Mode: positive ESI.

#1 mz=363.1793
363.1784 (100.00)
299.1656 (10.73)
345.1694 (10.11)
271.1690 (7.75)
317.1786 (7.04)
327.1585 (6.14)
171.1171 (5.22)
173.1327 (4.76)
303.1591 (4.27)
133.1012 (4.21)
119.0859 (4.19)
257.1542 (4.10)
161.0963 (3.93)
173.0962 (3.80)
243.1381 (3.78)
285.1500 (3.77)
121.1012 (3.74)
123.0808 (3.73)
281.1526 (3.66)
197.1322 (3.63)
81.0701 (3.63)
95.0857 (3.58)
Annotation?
Precursor loses H2O to 345.1694, 2 H2O to 327.1585, C2H4O2 to 303.1591. Ion C20H27O6+, likely [M+H]+ of C20H26O6; structure open. Confidence 0.90. Retention time: 454 s.

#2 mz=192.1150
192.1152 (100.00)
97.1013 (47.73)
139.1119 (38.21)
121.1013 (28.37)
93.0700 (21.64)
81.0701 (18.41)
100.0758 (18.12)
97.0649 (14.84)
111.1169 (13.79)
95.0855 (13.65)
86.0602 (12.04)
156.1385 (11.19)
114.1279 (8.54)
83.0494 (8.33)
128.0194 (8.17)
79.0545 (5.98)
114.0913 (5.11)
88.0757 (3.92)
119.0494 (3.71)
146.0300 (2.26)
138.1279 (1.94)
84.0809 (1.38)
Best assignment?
Precursor loses HCl to 156.1385. Ion C9H19ClNO+, likely [M+H]+ of C9H18ClNO; structure open. Confidence 0.78. Retention time: 457 s.
Structure candidates for C9H18ClNO [M+H]+, most likely first: 9-chlorononanamide, NC(=O)CCCCCCCCCl (0.44); other (0.56)

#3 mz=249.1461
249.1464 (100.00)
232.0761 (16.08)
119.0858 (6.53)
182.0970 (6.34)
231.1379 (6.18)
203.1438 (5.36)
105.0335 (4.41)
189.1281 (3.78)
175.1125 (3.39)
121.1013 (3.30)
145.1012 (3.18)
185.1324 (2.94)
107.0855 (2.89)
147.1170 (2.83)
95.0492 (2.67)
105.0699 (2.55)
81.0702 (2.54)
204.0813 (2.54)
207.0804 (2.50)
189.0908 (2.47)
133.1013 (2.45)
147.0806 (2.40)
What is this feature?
Ion C13H22NaO3+, likely [M+Na]+ of C13H22O3; structure open. Another ion of the same compound would help confirm this. Confidence 0.82. Retention time: 460 s.

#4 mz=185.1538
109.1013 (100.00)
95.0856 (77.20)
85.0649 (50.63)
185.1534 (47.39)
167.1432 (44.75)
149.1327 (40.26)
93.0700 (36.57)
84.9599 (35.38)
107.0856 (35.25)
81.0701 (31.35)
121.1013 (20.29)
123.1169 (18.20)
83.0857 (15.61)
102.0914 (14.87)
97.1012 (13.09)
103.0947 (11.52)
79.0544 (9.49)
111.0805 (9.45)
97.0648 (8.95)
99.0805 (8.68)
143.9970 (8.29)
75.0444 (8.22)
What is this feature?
Precursor loses H2O to 167.1432, 2 H2O to 149.1327. Ion C11H21O2+, likely [M+H]+ of C11H20O2; structure open. Confidence 0.90. Retention time: 467 s.

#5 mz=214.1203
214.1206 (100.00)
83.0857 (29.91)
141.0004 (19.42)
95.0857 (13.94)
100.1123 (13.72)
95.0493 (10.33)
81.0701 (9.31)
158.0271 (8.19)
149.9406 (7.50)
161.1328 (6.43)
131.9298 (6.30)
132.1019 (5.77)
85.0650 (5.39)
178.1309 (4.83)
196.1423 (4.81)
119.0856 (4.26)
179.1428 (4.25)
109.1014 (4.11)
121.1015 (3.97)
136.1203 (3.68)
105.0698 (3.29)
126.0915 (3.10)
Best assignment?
[M+Na]+ of C12H17NO, probably DEET, CCN(CC)C(=O)c1cccc(C)c1. Likely class: Benzene and substituted derivatives. Another ion of the same compound would help confirm this. Confidence 0.78. Retention time: 468 s.

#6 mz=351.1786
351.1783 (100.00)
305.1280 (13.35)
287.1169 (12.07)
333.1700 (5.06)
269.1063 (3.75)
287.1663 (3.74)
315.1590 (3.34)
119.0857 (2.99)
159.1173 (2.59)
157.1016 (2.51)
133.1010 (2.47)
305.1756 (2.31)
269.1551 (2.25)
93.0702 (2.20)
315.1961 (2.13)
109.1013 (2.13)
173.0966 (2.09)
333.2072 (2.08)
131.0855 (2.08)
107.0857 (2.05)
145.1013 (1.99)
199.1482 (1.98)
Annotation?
Best ion formula, uncertain: C17H28NaO6+. Another ion of the same compound would help confirm this. Confidence 0.68. Retention time: 469 s.

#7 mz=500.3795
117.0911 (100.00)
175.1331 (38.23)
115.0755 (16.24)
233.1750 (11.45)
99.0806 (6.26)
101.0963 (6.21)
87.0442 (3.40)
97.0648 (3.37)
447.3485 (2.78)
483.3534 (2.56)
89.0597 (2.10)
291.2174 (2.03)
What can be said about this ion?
[M+NH4]+ of C24H50O9, probably PPG (8), CC(O)COC(C)COC(C)COC(C)COC(C)COC(C)COC(C)COC(C)CO. Likely class: Organooxygen compounds. Confidence 0.77. Retention time: 473 s.
Structure candidates for C24H50O9 [M+NH4]+, most likely first: PPG (8), CC(O)COC(C)COC(C)COC(C)COC(C)COC(C)COC(C)COC(C)CO (0.77); OCCCOCCCOCCCOCCCOCCCOCCCOCCCOCCCO (0.05); CC(O)COC(C)COC(C)COC(C)COCC(C)OCC(C)OCC(C)OCC(C)O (0.04); other (0.14)

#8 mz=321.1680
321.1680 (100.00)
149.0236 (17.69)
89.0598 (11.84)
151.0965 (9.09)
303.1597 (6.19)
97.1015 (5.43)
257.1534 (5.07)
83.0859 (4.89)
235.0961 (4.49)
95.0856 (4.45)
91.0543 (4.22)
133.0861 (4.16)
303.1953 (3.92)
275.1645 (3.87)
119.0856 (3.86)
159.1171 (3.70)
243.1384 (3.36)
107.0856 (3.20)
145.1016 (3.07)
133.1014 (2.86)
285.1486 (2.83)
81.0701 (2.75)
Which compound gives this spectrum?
Small ions: 151.0965 C6H15O4+, 133.0861 C6H13O3+, 119.0856 C9H11+, 97.1015 C7H13+, 95.0856 C7H11+, 91.0543 C7H7+, 89.0598 C4H9O2+, 83.0859 C6H11+. Possible markers: 133.0861 (polyethylene glycol unit), 91.0543 (benzyl or tropylium), 89.0598 (polyethylene glycol unit). No confident formula. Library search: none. Retention time: 477 s.

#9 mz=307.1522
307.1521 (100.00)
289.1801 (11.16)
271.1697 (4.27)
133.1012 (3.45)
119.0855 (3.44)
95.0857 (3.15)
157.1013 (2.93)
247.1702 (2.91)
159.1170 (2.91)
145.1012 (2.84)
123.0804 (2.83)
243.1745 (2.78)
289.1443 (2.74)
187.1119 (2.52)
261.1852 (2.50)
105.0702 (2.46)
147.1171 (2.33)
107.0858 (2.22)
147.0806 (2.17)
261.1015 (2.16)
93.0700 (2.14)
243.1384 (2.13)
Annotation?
Best ion formula, uncertain: C15H24NaO5+. This scan alone may not settle the call. Confidence 0.76. Retention time: 477 s.

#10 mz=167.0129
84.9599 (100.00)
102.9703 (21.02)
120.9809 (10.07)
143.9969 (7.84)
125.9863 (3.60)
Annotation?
Likely inorganic or metal-containing ion. Confidence 0.80. Retention time: 479 s.

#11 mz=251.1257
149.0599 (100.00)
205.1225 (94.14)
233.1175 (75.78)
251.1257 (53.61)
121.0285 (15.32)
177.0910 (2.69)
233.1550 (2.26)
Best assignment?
Best ion formula, uncertain: C12H20NaO4+. This scan alone may not settle the call. Retention time: 480 s.

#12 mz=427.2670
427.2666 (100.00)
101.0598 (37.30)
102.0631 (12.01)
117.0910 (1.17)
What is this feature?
Ion C21H40NaO7+, likely [M+Na]+ of C21H40O7; structure open. Likely class: Fatty Acyls. Another ion of the same compound would help confirm this. Confidence 0.87. Retention time: 481 s.

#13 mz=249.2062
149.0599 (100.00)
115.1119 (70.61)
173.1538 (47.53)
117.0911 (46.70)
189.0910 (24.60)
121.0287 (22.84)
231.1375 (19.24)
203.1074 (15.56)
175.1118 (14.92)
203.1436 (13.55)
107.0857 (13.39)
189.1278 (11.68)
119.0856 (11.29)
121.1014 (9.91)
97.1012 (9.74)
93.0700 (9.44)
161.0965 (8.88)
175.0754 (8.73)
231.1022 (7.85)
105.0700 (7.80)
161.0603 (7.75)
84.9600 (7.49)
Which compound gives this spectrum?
Ion C13H29O4+, likely [M+H]+ of C13H28O4; structure open. Retention time: 484 s.

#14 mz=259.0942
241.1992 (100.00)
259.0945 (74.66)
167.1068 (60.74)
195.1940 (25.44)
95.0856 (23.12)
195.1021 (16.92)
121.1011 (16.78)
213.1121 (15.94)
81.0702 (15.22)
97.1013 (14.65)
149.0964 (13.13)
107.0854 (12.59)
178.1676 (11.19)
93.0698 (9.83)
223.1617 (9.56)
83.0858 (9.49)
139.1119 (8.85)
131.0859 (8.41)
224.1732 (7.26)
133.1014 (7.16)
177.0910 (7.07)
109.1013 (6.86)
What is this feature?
Ion C13H16NaO4+, likely [M+Na]+ of C13H16O4; structure open. This scan alone may not settle the call. Confidence 0.73. Retention time: 489 s.

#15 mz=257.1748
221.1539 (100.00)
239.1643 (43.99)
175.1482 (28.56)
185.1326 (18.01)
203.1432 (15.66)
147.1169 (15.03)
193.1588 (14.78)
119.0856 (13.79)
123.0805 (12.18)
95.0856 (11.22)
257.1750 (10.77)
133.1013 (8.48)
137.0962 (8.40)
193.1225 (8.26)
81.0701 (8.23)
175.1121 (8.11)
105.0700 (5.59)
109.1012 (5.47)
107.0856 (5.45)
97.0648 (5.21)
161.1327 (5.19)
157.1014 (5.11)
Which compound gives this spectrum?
Precursor loses H2O to 239.1643, 2 H2O to 221.1539, 3 H2O to 203.1432, CH2O2 + H2O to 193.1588. Tentatively the lipid FA 14:2;O2 (C14H24O4, [M+H]+). Confidence 0.64. Retention time: 490 s.

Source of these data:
Source given for the study: environmental samples
Acquired on: Q Exactive
Extract: solid phase extraction (PPL), methanol
Material: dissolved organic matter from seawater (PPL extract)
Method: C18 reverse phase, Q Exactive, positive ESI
Data set: Lab ETNP 2017 and 2018
